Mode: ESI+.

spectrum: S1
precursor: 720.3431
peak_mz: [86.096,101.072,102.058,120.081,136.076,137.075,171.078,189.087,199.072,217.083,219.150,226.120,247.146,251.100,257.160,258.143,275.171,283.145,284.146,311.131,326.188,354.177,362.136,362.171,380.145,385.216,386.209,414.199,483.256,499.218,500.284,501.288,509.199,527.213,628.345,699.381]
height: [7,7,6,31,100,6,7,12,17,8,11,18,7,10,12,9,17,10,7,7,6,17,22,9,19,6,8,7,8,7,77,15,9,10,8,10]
Small ions: 120.081 C8H10N+, 101.072 C4H9N2O+. Often a marker: 120.081 (phenylalanine immonium); isomers are possible. Formula: undetermined. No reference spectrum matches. It comes off at 3.1 min.

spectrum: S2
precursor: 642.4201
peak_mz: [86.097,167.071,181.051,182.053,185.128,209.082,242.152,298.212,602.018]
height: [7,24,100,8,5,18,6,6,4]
annotation: ["C5H12N+","C9H11O3+","C9H9O4+",null,null,"C11H13O4+",null,null,null]
Likely formula C30H55N7O8 ([M+H]+, ion C30H56N7O8+). This scan alone may not settle the call. (p = 0.87). It comes off at 3.8 min.

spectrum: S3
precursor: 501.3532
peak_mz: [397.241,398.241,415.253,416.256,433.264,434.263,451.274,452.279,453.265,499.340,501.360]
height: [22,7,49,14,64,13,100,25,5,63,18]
Best ion formula, uncertain: C29H50NaO5+. This ion alone may not settle the call. Some main peaks are unassigned, so the spectrum may be mixed. It comes off at 7.0 min.

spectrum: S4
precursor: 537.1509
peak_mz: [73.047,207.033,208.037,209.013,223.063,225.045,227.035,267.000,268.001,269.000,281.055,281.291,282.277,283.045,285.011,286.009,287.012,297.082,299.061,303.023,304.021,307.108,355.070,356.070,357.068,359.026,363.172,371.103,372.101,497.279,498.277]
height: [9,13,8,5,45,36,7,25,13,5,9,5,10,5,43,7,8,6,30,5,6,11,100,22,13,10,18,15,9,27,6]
Likely siloxane background ion. (p = 0.95). It comes off at 8.5 min.

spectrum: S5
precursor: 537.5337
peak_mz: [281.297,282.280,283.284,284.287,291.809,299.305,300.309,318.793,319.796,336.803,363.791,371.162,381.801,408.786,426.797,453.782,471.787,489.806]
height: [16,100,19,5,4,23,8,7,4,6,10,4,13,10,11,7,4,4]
annotation: ["C18H37N2+","C18H36NO+",null,null,null,"C18H39N2O+",null,null,null,null,null,null,null,null,null,null,null,null]
Tentatively N-[2-(hexadecanoylamino)ethyl]hexadecanamide, CCCCCCCCCCCCCCCC(=O)NCCNC(=O)CCCCCCCCCCCCCCC or a related isomer (C34H68N2O2, [M+H]+). (p = 0.65). It comes off at 10.6 min.
Structure candidates for C34H68N2O2 [M+H]+, most likely first: N-[2-(hexadecanoylamino)ethyl]hexadecanamide, CCCCCCCCCCCCCCCC(=O)NCCNC(=O)CCCCCCCCCCCCCCC 0.65; something else 0.35

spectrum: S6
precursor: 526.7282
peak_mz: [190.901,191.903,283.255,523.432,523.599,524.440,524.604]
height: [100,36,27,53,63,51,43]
Likely inorganic or metal-containing ion. (p = 0.80). It comes off at 10.7 min.

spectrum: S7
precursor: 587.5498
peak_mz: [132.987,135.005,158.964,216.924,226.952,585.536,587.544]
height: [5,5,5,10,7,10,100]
Likely inorganic or metal-containing ion. (p = 0.80). It comes off at 12.0 min.

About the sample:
Species: Acinonyx jubatus
Mass spectrometer: maXis
Method: C18 UHPLC, maXis Q-TOF, positive mode
Material: feces
Extract: 50% methanol
Treatment: diet transition phase 2
Study: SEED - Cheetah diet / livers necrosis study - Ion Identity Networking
